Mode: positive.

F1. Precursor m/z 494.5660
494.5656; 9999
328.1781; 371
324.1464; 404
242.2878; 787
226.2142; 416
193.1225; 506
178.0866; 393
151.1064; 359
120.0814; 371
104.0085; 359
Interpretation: Tentative composition C34H72N+. This scan alone may not settle the call. Retention time: 9.2 min.

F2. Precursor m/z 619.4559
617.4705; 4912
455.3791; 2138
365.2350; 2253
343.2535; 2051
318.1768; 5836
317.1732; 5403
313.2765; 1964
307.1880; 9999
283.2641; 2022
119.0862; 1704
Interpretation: Low-mass fragments fit 119.0862 C9H11+. No formula scored well. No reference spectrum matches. Retention time: 9.3 min.

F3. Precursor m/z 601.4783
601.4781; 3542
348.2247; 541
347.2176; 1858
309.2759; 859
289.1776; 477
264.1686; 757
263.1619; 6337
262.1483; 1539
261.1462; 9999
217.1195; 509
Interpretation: Ranked ion formulas (unconfirmed): C33H65N2O7+ (score 0.27, explains 82%). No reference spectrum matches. Retention time: 9.7 min.

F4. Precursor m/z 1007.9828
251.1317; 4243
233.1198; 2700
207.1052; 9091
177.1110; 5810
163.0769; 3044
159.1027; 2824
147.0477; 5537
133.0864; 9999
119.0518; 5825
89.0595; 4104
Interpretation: Low-mass fragments fit 89.0595 C4H9O2+. Commonly read as 89.0595 (polyethylene glycol unit), though other structures fit. No formula scored well. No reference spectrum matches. Retention time: 9.8 min.

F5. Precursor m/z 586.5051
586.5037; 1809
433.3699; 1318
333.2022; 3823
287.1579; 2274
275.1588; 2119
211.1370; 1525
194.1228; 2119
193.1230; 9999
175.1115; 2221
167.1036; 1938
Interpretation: No formula scored well. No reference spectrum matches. Retention time: 9.6 min.

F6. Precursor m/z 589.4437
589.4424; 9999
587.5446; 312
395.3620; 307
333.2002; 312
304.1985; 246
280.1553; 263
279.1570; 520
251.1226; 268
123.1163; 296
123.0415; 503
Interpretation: Tentative composition C36H61O6+. This scan alone may not settle the call. Retention time: 9.3 min.

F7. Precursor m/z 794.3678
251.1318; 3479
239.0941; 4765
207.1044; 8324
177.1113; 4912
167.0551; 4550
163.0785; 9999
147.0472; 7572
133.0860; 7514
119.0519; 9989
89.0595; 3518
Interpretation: Low-mass fragments fit 89.0595 C4H9O2+. Commonly read as 89.0595 (polyethylene glycol unit), though other structures fit. No formula scored well. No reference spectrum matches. Retention time: 9.5 min.

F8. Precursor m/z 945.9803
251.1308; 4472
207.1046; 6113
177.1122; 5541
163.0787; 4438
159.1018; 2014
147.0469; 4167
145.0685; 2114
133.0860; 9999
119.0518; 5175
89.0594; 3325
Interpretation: Low-mass fragments fit 89.0594 C4H9O2+. Commonly read as 89.0594 (polyethylene glycol unit), though other structures fit. No formula scored well. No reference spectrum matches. Retention time: 9.4 min.

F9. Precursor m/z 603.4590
603.4587; 3740 [C37H63O6+ (precursor)]
601.4487; 595
348.2231; 2109
347.2199; 9999 [C21H31O4+]
319.1906; 245
309.2818; 239
263.1610; 417
261.1461; 440
259.1603; 234
195.0974; 345
Interpretation: Tentative composition C37H63O6+. This scan alone may not settle the call. Estimated probability 0.76. Retention time: 9.5 min.

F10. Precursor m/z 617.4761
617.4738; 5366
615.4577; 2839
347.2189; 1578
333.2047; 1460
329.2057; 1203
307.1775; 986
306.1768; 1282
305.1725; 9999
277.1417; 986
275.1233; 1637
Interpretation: No formula scored well. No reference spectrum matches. Retention time: 9.7 min.

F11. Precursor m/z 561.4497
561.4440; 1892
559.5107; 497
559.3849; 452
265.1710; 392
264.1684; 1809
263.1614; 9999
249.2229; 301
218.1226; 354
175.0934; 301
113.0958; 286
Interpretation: Tentative composition C35H61O5+. This scan alone may not settle the call. Some main peaks are unassigned, so the spectrum may be mixed. Retention time: 9.8 min.

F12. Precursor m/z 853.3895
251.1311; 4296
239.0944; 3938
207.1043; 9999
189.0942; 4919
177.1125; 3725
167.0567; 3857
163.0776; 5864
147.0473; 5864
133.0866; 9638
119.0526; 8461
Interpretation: No formula scored well. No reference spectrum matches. Retention time: 9.9 min.

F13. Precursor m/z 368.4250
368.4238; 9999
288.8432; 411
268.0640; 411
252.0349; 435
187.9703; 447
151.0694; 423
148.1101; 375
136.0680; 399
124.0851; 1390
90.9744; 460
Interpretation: Tentative composition C25H54N+. Retention time: 10.0 min.

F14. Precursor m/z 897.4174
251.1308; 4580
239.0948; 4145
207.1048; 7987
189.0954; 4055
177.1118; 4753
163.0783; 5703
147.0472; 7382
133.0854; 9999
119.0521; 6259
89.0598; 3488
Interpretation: Low-mass fragments fit 89.0598 C4H9O2+. Commonly read as 89.0598 (polyethylene glycol unit), though other structures fit. No formula scored well. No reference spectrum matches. Retention time: 9.9 min.

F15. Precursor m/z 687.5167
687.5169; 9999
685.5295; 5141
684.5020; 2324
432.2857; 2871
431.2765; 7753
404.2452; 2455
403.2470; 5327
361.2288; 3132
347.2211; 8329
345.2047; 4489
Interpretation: Tentative composition C42H71O7+. This scan alone may not settle the call. Retention time: 9.7 min.

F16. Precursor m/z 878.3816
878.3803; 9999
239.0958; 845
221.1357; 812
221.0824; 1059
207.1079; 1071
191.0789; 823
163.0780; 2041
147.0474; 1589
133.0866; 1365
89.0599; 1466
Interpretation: Low-mass fragments fit 89.0599 C4H9O2+. Commonly read as 89.0599 (polyethylene glycol unit), though other structures fit. No formula scored well. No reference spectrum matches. Retention time: 9.9 min.

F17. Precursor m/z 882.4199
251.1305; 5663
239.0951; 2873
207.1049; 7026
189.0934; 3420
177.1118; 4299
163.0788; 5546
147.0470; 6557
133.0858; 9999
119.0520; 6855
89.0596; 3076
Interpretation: Low-mass fragments fit 89.0596 C4H9O2+. Commonly read as 89.0596 (polyethylene glycol unit), though other structures fit. No formula scored well. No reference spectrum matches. Retention time: 9.4 min.

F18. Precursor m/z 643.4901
643.4932; 6323 [C38H68NaO6+ (precursor)]
641.9097; 1625
641.5070; 2125
641.4676; 1875
361.2350; 9350 [C20H34NaO4+]
333.2035; 2824 [C18H30NaO4+]
318.1768; 2300
317.1711; 9999 [C17H26NaO4+]
315.1552; 4174 [C17H24NaO4+]
249.1052; 2049
Interpretation: Tentative composition C38H68NaO6+. Another ion of the same compound would help confirm this. Estimated probability 0.57. Retention time: 9.7 min.

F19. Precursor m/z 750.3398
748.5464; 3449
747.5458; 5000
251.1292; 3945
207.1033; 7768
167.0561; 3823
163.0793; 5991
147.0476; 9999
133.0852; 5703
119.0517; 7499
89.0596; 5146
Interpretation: Low-mass fragments fit 89.0596 C4H9O2+. Commonly read as 89.0596 (polyethylene glycol unit), though other structures fit. No formula scored well. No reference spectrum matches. Retention time: 9.5 min.

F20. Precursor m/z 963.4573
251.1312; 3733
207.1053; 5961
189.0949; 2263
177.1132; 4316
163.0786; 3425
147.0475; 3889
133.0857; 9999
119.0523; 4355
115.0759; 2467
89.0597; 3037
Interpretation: Low-mass fragments fit 115.0759 C6H11O2+, 89.0597 C4H9O2+. Commonly read as 89.0597 (polyethylene glycol unit), though other structures fit. No formula scored well. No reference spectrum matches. Retention time: 9.8 min.

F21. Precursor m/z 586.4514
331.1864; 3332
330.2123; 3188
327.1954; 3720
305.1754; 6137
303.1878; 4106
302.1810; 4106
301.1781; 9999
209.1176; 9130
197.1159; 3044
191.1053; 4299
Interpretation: No formula scored well. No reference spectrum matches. Retention time: 9.2 min.

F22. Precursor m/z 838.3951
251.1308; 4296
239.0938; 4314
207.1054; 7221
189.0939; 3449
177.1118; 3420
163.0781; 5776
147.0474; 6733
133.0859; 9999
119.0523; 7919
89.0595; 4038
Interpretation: Low-mass fragments fit 89.0595 C4H9O2+. Commonly read as 89.0595 (polyethylene glycol unit), though other structures fit. No formula scored well. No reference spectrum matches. Retention time: 9.4 min.

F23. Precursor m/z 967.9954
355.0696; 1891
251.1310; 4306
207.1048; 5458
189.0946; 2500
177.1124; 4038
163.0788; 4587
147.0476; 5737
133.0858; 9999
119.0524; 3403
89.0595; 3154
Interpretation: Low-mass fragments fit 89.0595 C4H9O2+. Commonly read as 89.0595 (polyethylene glycol unit), though other structures fit. No formula scored well. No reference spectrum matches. Retention time: 9.3 min.

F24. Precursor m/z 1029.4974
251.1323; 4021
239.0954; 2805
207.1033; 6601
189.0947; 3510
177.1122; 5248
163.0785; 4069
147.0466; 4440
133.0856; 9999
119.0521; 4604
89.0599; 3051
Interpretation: Low-mass fragments fit 89.0599 C4H9O2+. Commonly read as 89.0599 (polyethylene glycol unit), though other structures fit. No formula scored well. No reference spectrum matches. Retention time: 9.8 min.

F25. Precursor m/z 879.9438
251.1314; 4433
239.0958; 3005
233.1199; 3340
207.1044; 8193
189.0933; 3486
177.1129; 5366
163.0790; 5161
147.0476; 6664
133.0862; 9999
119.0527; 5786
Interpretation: No formula scored well. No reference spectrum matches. Retention time: 9.4 min.

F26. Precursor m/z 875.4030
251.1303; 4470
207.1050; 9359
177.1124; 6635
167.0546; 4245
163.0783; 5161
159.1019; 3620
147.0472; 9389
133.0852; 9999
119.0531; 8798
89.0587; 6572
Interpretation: Low-mass fragments fit 159.1019 C8H15O3+, 89.0587 C4H9O2+. Commonly read as 89.0587 (polyethylene glycol unit), though other structures fit. No formula scored well. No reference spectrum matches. Retention time: 9.9 min.

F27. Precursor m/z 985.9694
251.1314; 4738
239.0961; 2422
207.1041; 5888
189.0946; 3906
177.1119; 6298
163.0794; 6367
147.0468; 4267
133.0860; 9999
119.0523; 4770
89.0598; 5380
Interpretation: Low-mass fragments fit 89.0598 C4H9O2+. Commonly read as 89.0598 (polyethylene glycol unit), though other structures fit. No formula scored well. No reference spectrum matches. Retention time: 9.8 min.

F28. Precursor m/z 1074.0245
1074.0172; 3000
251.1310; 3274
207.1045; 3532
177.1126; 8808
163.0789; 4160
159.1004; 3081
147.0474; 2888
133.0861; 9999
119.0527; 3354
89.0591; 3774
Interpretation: Low-mass fragments fit 89.0591 C4H9O2+. Commonly read as 89.0591 (polyethylene glycol unit), though other structures fit. No formula scored well. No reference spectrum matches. Retention time: 9.8 min.

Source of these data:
Source: Homo sapiens
Acquired on: maXis
Study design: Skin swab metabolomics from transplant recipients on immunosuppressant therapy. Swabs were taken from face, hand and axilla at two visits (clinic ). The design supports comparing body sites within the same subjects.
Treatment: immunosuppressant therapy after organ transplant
Side: Left
Material: hand skin swab
Extract: methanol 100%
Method: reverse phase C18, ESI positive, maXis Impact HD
Clinical group: transplant recipients, chronic illness
Time: clinic visit
Data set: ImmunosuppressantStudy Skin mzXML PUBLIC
